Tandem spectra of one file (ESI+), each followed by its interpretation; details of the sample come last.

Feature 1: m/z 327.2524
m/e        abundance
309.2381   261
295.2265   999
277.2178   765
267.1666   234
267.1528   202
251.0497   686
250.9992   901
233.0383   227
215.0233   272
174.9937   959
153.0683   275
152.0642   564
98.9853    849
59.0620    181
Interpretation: Best ion formula, uncertain: C19H35O4+. RT 1.3 min.

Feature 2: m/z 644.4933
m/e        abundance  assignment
644.4891   999        C32H70NO11+ precursor
627.4662   115        C32H67O11+ (NH3 lost)
626.3719   7
609.4368   9
585.3164   9
562.3170   13
544.3311   10
459.2718   70
341.2944   9
301.2743   7          C18H37O3+
257.2451   12
177.1110   19         C8H17O4+
133.0864   35         C6H13O3+
89.0590    12         C4H9O2+
Interpretation: C32H70NO11+; most likely C32H66O11 as [M+NH4]+. No structure assigned. This scan alone may not settle the call. Estimated probability 0.88. RT 1.6 min.
Possible structures for C32H66O11 [M+NH4]+ (probability): 0.33 CCCCCCCCCCCCOCCOCCOCCOCCOCCOCCOCCOCCOCCOCCO; 0.67 none of these

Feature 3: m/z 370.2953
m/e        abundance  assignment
370.2948   799        C21H40NO4+ precursor
353.2665   220        C21H37O4+ (NH3 lost)
352.3148   86
329.2140   50
293.1770   88
281.2448   302
227.1261   999        C12H19O4+ (C9H21N lost)
209.1116   40
165.0898   174        C10H13O2+
139.0671   43
133.0847   71
121.0634   185        C8H9O+
89.0600    60
71.0866    43
Interpretation: [M+NH4]+ of C21H36O4; a weak lead is CCCCCCC(C)(C)c1ccc(OCCOCCOCCO)cc1 or something close to it. Estimated probability 0.51. RT 1.6 min.
Possible structures for C21H36O4 [M+NH4]+ (probability): 0.43 CCCCCCC(C)(C)c1ccc(OCCOCCOCCO)cc1; 0.03 2-[2-[2-(4-nonylphenoxy)ethoxy]ethoxy]ethanol, CCCCCCCCCc1ccc(OCCOCCOCCO)cc1; 0.54 none of these

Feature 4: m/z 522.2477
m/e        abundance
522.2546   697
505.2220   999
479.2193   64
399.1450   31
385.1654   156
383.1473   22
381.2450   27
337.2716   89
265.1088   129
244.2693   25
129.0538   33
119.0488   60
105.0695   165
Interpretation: Losses from the precursor: NH3 to 505.2220. Fragments with one fitting formula: 105.0695 C8H9+. Tentative formulas, best first: C22H40N3O9S+ (score 0.32, explains 91%). RT 1.0 min.

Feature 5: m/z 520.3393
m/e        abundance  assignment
520.3391   953        C26H51NO7P+ precursor
502.3293   105        C26H49NO6P+ (H2O lost)
184.0729   999        C5H15NO4P+
124.9997   43         C2H6O4P+
86.0973    25
Interpretation: C26H51NO7P+; most likely C26H50NO7P as [M+H]+. No structure assigned. Estimated probability 0.83. RT 1.2 min.

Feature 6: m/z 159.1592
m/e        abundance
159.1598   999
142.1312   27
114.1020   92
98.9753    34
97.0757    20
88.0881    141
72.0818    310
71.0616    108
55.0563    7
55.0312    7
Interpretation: Best ion formula, uncertain: C7H19N4+. This spectrum alone may not be enough to confirm it. RT 1.2 min.

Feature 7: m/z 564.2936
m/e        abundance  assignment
564.2960   725        C33H42NO7+ precursor
547.3599   23
547.3161   37
547.2689   999        C33H39O7+ (NH3 lost)
506.3281   33
413.1976   232
337.2720   22
279.1223   133        C15H19O5+
133.0646   91         C9H9O+
119.0858   261        C9H11+
Interpretation: Best ion formula, uncertain: C33H42NO7+. Estimated probability 0.57. RT 1.4 min.

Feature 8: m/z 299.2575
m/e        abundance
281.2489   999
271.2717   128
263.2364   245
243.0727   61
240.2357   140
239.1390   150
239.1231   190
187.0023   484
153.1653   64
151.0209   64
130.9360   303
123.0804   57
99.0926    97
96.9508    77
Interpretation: Losses from the precursor: 2 H2O to 263.2364. Fragments with one fitting formula: 99.0926 C5H11N2+. RT 1.0 min.

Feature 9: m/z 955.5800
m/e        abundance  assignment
955.5802   999        C46H89N2O14P2+ precursor
895.5626   33
478.2927   523
460.2867   50
337.2734   215        C21H37O3+
Interpretation: Best ion formula, uncertain: C46H89N2O14P2+. Estimated probability 0.82. RT 1.4 min.

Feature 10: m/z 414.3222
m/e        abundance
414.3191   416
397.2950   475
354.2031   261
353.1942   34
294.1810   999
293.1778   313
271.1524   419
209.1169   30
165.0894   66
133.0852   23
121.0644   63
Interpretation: C23H44NO5+; most likely C23H40O5 as [M+NH4]+. No structure assigned. Some main peaks are unassigned, so the spectrum may be mixed. RT 1.6 min.

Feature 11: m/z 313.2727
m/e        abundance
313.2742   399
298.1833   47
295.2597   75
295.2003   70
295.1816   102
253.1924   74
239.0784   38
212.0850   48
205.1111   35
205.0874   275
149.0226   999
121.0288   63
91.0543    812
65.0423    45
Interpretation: Best ion formula, uncertain: C19H37O3+. Possibly formed in the source. RT 1.6 min.

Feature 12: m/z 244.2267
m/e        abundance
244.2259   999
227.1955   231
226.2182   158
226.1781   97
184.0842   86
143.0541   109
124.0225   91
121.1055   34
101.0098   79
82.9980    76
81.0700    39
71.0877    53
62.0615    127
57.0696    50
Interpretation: Composition C14H30NO2+; not identified further. RT 1.0 min.

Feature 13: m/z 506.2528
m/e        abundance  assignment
489.2249   999        C30H33O6+ (NH3 lost)
455.1869   22
383.1428   32
369.1712   119
365.2651   47
293.0987   26
249.1109   126        C14H17O4+
121.0649   22
119.0503   36
105.0699   155        C8H9+
Interpretation: Best ion formula, uncertain: C30H36NO6+. Estimated probability 0.57. RT 1.5 min.

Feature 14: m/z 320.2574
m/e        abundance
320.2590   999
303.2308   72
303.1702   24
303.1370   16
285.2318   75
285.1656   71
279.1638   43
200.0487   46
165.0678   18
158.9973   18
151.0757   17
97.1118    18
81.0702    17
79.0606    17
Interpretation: Best ion formula, uncertain: C20H34NO2+. RT 1.4 min.

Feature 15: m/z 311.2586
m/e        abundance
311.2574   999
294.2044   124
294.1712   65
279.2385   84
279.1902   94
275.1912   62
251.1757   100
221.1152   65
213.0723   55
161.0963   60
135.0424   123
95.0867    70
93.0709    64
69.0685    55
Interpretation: Best ion formula, uncertain: C19H35O3+. RT 1.1 min.

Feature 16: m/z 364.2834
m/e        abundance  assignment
364.2816   999        C22H38NO3+ precursor
347.2954   73
347.2776   78
347.2215   43
347.2007   100
329.2374   42
329.2002   119
323.2516   42
265.1544   88
225.0894   63
105.0340   57         C7H5O+
88.1129    818        C5H14N+
88.0758    57         C4H10NO+
86.0728    39
Interpretation: Best ion formula, uncertain: C22H38NO3+. This scan alone may not settle the call. Estimated probability 0.77. RT 1.0 min.

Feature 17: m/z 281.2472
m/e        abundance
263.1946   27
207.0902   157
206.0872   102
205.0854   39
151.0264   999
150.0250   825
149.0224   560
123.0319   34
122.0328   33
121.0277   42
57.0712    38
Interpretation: Best ion formula, uncertain: C18H33O2+. This spectrum alone may not be enough to confirm it. Some main peaks are unassigned, so the spectrum may be mixed. RT 1.1 min.

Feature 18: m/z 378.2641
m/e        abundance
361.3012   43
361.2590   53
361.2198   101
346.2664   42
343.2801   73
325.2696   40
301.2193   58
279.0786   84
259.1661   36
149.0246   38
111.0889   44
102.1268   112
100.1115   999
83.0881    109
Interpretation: Fragments with one fitting formula: 102.1268 C6H16N+, 100.1115 C6H14N+. Tentative formulas, best first: C22H36NO4+ (score 0.49, explains 37%). RT 1.0 min.

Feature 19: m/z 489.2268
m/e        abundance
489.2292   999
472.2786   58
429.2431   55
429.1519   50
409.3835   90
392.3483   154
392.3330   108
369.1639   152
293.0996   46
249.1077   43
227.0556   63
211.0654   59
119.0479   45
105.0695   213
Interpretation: Fragments with one fitting formula: 105.0695 C8H9+. RT 1.5 min.

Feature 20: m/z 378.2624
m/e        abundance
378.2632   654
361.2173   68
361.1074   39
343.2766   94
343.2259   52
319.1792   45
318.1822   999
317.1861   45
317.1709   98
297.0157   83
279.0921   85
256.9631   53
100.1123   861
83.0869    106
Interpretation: Best ion formula, uncertain: C25H33N2O+. The selected precursor is its M+1 isotope peak. RT 1.5 min.

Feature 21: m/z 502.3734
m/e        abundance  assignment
502.3728   999        C27H52NO7+ precursor
485.3467   680        C27H49O7+ (NH3 lost)
484.2828   53
361.2723   170
359.2058   264        C18H31O7+ (C9H21N lost)
335.2603   22
291.2309   107
247.2066   64         C17H27O+
209.1161   33         C12H17O3+
177.1114   36
165.0898   50         C10H13O2+
133.0851   59
121.0644   36         C8H9O+
89.0601    30
Interpretation: C27H52NO7+; most likely C27H48O7 as [M+NH4]+. No structure assigned. Estimated probability 0.90. RT 1.5 min.
Possible structures for C27H48O7 [M+NH4]+ (probability): 0.13 CCCCCCC(C)(C)c1ccc(OCCOCCOCCOCCOCCOCCO)cc1; 0.12 CCCCCCCCCc1ccc(OCCOCCOCCOCCOCCOCCO)cc1; 0.75 none of these

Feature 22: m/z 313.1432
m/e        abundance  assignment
313.1445   523        C19H21O4+ precursor
296.2662   48
295.2517   21
239.0690   38
205.0840   374
165.1184   21
149.0228   999        C8H5O3+ (C11H16O lost)
121.0292   28
91.0548    736        C7H7+
65.0405    43
Interpretation: [M+H]+ of C19H20O4; probably Benzyl butyl phthalate, CCCCOC(=O)c1ccccc1C(=O)OCc1ccccc1 or a near isomer. Likely class: Benzene and substituted derivatives. Estimated probability 0.81. RT 1.1 min.
Possible structures for C19H20O4 [M+H]+ (probability): 0.45 Benzyl butyl phthalate, CCCCOC(=O)c1ccccc1C(=O)OCc1ccccc1; 0.55 none of these

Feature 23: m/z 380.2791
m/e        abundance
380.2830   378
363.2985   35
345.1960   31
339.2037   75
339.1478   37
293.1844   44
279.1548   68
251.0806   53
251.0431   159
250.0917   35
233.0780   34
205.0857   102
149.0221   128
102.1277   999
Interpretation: Fragments with one fitting formula: 102.1277 C6H16N+. Tentative formulas, best first: C22H38NO4+ (score 0.45, explains 37%). RT 1.0 min.

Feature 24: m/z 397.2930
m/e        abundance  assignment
397.2874   229
356.2646   22
337.2561   205
337.2249   138
299.2362   27
296.1792   96
295.2143   52
295.1728   35
281.2399   42
278.2064   35
277.2014   999        C14H29O5+ (C9H12 lost)
271.1527   63         C14H23O5+ (C9H18 lost)
207.1257   38
Interpretation: Best ion formula, uncertain: C23H41O5+. This ion alone may not settle the call. Estimated probability 0.78. RT 1.6 min.

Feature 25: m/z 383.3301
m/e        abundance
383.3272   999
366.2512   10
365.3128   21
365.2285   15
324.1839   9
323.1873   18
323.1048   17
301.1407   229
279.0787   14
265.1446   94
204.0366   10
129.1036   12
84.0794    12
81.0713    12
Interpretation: Best ion formula, uncertain: C27H43O+. This spectrum alone may not be enough to confirm it. RT 1.1 min.

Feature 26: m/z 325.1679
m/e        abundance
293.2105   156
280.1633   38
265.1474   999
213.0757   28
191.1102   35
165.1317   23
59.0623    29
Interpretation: Losses from the precursor: C2H4O2 to 265.1474. Tentative formulas, best first: C14H29O6S+ (score 0.11, explains 43%). RT 1.1 min.

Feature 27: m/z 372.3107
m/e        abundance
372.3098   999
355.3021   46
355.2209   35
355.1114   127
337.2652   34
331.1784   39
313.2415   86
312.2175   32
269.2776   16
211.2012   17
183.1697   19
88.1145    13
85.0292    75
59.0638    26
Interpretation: Best ion formula, uncertain: C21H42NO4+. RT 1.1 min.

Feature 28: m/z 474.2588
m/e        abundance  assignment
474.2606   999        C21H42NNaO7P+ precursor
472.7556   10
457.2522   15
431.2176   331        C19H37NaO7P+ (C2H5N lost)
413.2073   27         C19H35NaO6P+ (C2H7NO lost)
394.3656   9
394.3395   12
377.3251   37
333.2446   17
311.2584   184        C19H35O3+ (C2H7NNaO4P lost)
299.2362   18
237.2153   13
164.0062   62
120.9643   40
Interpretation: C21H42NNaO7P+; most likely C21H42NO7P as [M+Na]+. No structure assigned. Likely class: Glycerophospholipids. This scan alone may not settle the call. Estimated probability 0.89. RT 1.1 min.

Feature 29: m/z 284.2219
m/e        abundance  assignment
284.2219   428        C16H30NO3+ precursor
267.1943   493        C16H27O3+ (NH3 lost)
267.1624   43
266.1527   169
235.1675   828        C15H23O2+ (CH7NO lost)
211.1114   69
207.1740   999        C14H23O+ (C2H7NO2 lost)
189.1645   203        C14H21+ (C2H9NO3 lost)
133.1013   134        C10H13+ (C6H17NO3 lost)
107.0865   218
105.0701   57         C8H9+ (C8H21NO3 lost)
98.9837    99
85.0644    64         C5H9O+ (C11H21NO2 lost)
57.0718    81
Interpretation: [M+NH4]+ of C16H26O3; best candidate, uncertain: Juvabione, COC(=O)C1=CCC(C(C)CC(=O)CC(C)C)CC1. Estimated probability 0.51. RT 1.1 min.
Possible structures for C16H26O3 [M+NH4]+ (probability): 0.51 Juvabione, COC(=O)C1=CCC(C(C)CC(=O)CC(C)C)CC1; 0.49 none of these

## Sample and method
Organism: Aedes albopictus
Method: QTOF positive mode
Material: eggs
Treatment: short day photoperiod (8h light:16h dark), diapause
Time: 11 days post-oviposition
Data set: Metabolomics Workbench ST000722 - GNPS - Metabolomics of Diapause in Aedes albopictus
Accession: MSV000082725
